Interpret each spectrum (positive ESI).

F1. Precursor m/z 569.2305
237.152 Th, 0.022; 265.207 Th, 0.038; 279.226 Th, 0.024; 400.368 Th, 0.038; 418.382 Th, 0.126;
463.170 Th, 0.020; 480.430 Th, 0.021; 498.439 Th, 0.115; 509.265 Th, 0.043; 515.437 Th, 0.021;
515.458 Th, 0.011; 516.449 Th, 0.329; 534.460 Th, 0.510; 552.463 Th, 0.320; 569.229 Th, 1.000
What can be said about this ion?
Tentative composition C33H38KO6+. Another ion of the same compound would help confirm this. It comes off at 181 s.

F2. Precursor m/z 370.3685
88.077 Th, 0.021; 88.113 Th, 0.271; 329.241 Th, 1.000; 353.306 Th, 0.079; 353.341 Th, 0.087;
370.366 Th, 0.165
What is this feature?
Composition C23H48NO2+; not identified further. Much of the strong signal is not assigned to this ion. It comes off at 183 s.

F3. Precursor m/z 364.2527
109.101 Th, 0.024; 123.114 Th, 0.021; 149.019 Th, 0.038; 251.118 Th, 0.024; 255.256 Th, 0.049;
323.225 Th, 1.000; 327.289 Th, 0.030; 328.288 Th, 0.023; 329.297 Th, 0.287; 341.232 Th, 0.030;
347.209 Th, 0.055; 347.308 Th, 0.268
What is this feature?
Formula candidates: C18H38NO4S+ (score 0.12, explains 42%). It comes off at 186 s.

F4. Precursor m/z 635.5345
59.062 Th, 0.069; 59.067 Th, 0.049; 290.147 Th, 0.023; 291.196 Th, 0.035; 293.207 Th, 0.035;
329.243 Th, 1.000 C17H33N2O4+; 351.308 Th, 0.160; 355.209 Th, 0.087; 599.462 Th, 0.100; 617.421 Th, 0.068;
618.289 Th, 0.051; 635.539 Th, 0.783 precursor
What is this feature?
Tentative composition C38H71N2O5+. Another ion of the same compound would help confirm this. (p = 0.86). It comes off at 187 s.

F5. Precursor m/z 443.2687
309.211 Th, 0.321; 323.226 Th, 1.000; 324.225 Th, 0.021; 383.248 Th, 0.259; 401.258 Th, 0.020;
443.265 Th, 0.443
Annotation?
Neutral losses: C2H4O2 to 383.248. Formula candidates: C21H39N4O4S+ (score 0.08, explains 100%). It comes off at 188 s.

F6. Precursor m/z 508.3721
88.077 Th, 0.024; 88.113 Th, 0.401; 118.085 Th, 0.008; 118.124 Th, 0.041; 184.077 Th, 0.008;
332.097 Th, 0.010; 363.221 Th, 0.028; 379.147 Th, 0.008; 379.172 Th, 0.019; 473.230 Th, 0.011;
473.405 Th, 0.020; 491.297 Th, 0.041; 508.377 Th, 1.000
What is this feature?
Low-mass fragments fit 118.124 C6H16NO+, 88.113 C5H14N+, 88.077 C4H10NO+. It comes off at 200 s.

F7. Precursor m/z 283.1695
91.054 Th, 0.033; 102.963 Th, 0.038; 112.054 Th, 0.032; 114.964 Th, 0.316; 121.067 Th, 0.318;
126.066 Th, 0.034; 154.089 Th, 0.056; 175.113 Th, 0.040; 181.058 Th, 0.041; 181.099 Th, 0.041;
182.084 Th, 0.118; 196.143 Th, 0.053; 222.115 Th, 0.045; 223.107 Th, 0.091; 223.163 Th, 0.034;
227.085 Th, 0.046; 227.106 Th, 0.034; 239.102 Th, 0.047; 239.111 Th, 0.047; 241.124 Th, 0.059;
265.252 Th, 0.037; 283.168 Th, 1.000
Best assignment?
Likely formula C19H22O2 ([M+H]+, ion C19H23O2+). It comes off at 201 s.

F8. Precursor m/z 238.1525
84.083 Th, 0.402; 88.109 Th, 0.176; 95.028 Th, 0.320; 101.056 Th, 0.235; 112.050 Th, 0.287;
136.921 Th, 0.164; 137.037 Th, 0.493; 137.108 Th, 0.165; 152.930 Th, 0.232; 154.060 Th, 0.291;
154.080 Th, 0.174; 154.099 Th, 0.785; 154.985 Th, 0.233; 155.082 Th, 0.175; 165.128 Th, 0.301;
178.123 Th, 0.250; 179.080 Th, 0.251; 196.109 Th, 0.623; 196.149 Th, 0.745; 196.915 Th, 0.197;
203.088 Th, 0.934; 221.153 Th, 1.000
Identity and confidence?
Neutral losses: C3H9N to 179.080. It comes off at 203 s.

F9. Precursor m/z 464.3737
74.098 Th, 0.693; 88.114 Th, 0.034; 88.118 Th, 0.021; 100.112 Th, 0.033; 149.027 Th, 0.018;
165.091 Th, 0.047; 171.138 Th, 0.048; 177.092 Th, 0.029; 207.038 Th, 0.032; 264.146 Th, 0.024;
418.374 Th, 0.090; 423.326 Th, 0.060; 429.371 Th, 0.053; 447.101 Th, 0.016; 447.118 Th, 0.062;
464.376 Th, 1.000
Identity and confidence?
Tentative composition C28H50NO4+. A better scan would help confirm this. It comes off at 204 s.

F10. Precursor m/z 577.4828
245.220 Th, 0.035; 265.217 Th, 0.037; 279.230 Th, 0.116 C18H31O2+; 373.341 Th, 0.047; 391.356 Th, 0.848 C26H47O2+;
405.374 Th, 0.189 C27H49O2+; 413.271 Th, 0.078; 435.347 Th, 0.071 C27H47O4+; 445.363 Th, 0.053; 463.380 Th, 0.111 C29H51O4+;
477.385 Th, 0.063; 517.250 Th, 0.036; 517.363 Th, 0.094; 523.443 Th, 0.056; 532.273 Th, 0.206;
541.451 Th, 0.074; 541.467 Th, 0.056; 542.465 Th, 0.064; 559.472 Th, 1.000 C36H63O4+ (H2O lost); 560.298 Th, 0.099;
560.478 Th, 0.147; 568.927 Th, 0.038
Best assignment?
Tentative composition C36H65O5+. (p = 0.56). It comes off at 210 s.

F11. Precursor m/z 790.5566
184.073 Th, 0.121 C5H15NO4P+; 605.535 Th, 0.006; 690.471 Th, 0.017 C36H69NO9P+; 772.545 Th, 0.143 C42H79NO9P+ (H2O lost); 788.012 Th, 0.006;
790.557 Th, 1.000 precursor
Annotation?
Tentative composition C42H81NO10P+. Likely class: Glycerophospholipids. (p = 0.90). It comes off at 215 s.

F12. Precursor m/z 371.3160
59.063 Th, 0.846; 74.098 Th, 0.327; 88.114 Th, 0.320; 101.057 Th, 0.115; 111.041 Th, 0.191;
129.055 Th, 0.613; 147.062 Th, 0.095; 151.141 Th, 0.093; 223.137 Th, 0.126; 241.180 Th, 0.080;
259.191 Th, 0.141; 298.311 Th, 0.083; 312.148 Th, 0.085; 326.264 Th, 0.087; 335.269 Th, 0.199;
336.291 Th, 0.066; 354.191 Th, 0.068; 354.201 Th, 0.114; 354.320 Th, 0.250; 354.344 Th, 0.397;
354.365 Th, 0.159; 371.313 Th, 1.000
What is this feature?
Composition C22H43O4+; not identified further. A better scan would help confirm this. It comes off at 217 s.

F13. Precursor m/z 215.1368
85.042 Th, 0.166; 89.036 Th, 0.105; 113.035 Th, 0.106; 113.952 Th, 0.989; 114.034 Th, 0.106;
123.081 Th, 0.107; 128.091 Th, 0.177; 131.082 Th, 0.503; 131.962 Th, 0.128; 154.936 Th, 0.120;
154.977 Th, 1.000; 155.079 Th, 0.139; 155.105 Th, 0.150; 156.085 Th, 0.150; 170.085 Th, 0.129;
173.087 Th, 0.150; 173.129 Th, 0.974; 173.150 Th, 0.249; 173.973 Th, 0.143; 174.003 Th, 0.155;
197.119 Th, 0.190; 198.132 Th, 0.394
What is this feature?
No confident match or formula. It comes off at 219 s.

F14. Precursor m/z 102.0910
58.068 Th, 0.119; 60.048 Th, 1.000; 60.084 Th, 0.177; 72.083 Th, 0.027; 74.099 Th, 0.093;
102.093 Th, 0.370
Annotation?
Tentative composition C5H12NO+. It comes off at 221 s.

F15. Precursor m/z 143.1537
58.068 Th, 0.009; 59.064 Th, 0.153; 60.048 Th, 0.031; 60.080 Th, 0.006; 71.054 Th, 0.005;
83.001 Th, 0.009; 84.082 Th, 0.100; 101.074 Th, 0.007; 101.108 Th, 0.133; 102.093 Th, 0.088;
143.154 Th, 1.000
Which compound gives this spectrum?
Likely formula C8H18N2 ([M+H]+, ion C8H19N2+). It comes off at 221 s.

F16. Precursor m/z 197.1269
112.048 Th, 0.061; 113.034 Th, 0.537 C4H5N2O2+ (C6H12 lost); 113.950 Th, 0.123; 114.953 Th, 0.021; 137.105 Th, 0.068;
138.110 Th, 0.023; 141.088 Th, 0.068; 155.083 Th, 0.362 C7H11N2O2+ (C3H6 lost); 155.120 Th, 0.311; 155.977 Th, 0.168;
197.129 Th, 1.000 precursor
Best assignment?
Tentative composition C10H17N2O2+. A better scan would help confirm this. (p = 0.53). It comes off at 221 s.

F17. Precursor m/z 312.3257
57.075 Th, 0.010; 59.063 Th, 0.008; 60.086 Th, 0.012; 69.071 Th, 0.007; 71.088 Th, 0.009;
74.098 Th, 0.011; 85.038 Th, 0.010; 88.081 Th, 0.007; 88.115 Th, 0.016; 93.067 Th, 0.010;
183.070 Th, 0.011; 183.103 Th, 0.036; 193.116 Th, 0.007; 199.143 Th, 0.015; 256.264 Th, 0.228 C16H34NO+ (C4H8 lost);
259.211 Th, 0.006; 277.176 Th, 0.009; 277.216 Th, 0.009; 294.242 Th, 0.009; 295.160 Th, 0.018;
295.217 Th, 0.047; 312.327 Th, 1.000 precursor
What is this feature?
Tentative composition C20H42NO+. (p = 0.82). It comes off at 222 s.
Candidates for C20H41NO [M+H]+, with the chance of each: N-butylhexadecanamide, CCCCCCCCCCCCCCCC(=O)NCCCC: 13%; Palmitamide, N-isobutyl-, CCCCCCCCCCCCCCCC(=O)NCC(C)C: 9%; none of these: 78%

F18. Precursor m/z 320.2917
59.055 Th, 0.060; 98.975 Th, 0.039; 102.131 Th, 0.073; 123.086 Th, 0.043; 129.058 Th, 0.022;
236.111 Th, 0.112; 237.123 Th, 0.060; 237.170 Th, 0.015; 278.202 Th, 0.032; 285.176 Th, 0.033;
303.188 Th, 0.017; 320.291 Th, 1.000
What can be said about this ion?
Tentative composition C19H39NNaO+. Another ion of the same compound would help confirm this. It comes off at 222 s.

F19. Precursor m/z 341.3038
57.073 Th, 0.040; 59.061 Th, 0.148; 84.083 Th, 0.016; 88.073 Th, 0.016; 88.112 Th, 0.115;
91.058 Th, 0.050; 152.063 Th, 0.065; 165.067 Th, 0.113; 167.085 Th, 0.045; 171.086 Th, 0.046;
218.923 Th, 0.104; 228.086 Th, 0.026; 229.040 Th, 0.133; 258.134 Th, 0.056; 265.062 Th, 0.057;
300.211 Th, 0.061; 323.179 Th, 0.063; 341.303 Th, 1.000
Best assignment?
Low-mass fragments fit 88.112 C5H14N+, 59.061 C2H7N2+. It comes off at 222 s.

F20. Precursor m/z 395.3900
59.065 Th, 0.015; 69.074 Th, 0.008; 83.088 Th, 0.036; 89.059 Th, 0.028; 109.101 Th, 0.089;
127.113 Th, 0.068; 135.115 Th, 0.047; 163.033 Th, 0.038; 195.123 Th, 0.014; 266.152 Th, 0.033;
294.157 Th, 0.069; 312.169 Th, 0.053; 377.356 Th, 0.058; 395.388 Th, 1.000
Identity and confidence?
Low-mass fragments fit 127.113 C8H15O+, 109.101 C8H13+, 89.059 C4H9O2+. Commonly read as 89.059 (polyethylene glycol unit), though other structures fit. It comes off at 225 s.

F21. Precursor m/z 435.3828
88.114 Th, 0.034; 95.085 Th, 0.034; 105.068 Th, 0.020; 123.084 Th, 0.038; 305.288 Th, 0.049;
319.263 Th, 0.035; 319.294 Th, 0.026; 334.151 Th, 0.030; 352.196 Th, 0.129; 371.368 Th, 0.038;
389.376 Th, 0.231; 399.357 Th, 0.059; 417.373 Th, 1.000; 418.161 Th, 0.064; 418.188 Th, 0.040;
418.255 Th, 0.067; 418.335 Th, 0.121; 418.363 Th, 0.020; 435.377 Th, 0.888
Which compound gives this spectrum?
Neutral losses: H2O to 417.373, CH2O2 to 389.376. Formula candidates: C28H51O3+ (score 0.94, explains 39%). If right, neutral C28H50O3, [M+H]+. Assuming C28H51O3+: main product ions: 417.373 C28H49O2+, 389.376 C27H49O+. It comes off at 237 s.

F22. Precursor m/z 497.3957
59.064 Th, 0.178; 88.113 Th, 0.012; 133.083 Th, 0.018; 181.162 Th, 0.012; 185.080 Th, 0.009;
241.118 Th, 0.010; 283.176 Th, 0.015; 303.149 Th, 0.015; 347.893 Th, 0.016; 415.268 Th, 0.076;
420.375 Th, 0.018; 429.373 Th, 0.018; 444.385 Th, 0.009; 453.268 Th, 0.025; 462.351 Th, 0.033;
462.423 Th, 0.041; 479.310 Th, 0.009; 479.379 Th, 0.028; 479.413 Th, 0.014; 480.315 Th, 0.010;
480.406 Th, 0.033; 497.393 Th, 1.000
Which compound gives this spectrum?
Composition C28H53N2O5+; not identified further. Another ion of the same compound would help confirm this. It comes off at 239 s.

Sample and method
Organism or sample type: Homo sapiens
Method: positive mode
Material: postmortem serum
Clinical group: Sudden Infant Death Syndrome
Dataset: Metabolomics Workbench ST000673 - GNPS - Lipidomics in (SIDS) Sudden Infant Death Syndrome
